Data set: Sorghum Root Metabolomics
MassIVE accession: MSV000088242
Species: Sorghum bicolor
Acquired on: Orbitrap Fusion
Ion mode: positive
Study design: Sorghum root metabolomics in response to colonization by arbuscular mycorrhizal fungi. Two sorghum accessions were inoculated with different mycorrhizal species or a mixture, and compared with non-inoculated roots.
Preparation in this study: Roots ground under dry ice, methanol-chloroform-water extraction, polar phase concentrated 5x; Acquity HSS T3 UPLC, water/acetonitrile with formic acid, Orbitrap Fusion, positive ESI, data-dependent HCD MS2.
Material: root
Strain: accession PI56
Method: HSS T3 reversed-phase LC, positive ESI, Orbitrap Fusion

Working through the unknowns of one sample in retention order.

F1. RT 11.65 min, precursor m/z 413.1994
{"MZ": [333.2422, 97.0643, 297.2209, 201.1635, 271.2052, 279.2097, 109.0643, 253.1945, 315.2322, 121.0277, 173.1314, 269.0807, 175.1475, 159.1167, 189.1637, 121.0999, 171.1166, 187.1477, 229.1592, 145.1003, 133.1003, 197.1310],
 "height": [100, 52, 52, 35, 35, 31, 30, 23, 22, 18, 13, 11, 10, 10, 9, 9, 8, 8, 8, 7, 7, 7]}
Ion C21H33O6S+, likely [M+H]+ of C21H32O6S; structure open. Likely class: Steroids and steroid derivatives.
Peak assignments: 97.0643 C6H9O+ | 109.0643 C7H9O+ | 121.0277 C7H5O2+ | 121.0999 C9H13+ | 133.1003 C10H13+ | 145.1003 C11H13+ | 159.1167 C12H15+ | 171.1166 C13H15+ | 173.1314 C13H17+ | 175.1475 C13H19+ | 187.1477 C14H19+ | 189.1637 C14H21+ | 197.1310 C15H17+ | 201.1635 C15H21+ | 253.1945 C19H25+ | 271.2052 C19H27O+

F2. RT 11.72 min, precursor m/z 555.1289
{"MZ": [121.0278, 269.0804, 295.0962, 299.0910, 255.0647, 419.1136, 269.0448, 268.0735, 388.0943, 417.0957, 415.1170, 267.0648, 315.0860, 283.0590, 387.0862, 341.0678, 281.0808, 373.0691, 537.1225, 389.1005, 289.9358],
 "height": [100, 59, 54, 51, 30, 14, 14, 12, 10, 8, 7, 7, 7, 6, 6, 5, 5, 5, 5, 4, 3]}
Ion C31H23O10+, likely [M+H]+ of C31H22O10; structure open.
Peak assignments: 121.0278 C7H5O2+ | 255.0647 C15H11O4+ | 267.0648 C16H11O4+ | 269.0804 C16H13O4+ | 283.0590 C16H11O5+ | 299.0910 C17H15O5+ | 373.0691 C22H13O6+ | 417.0957 C24H17O7+

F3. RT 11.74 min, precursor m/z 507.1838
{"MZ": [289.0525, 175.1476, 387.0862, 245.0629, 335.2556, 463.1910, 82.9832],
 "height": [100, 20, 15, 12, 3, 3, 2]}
Ion formula probably C23H32NaO11+.
Peak assignments: 175.1476 C13H19+ | 245.0629 C8H14NaO7+ | 289.0525 C9H14NaO9+
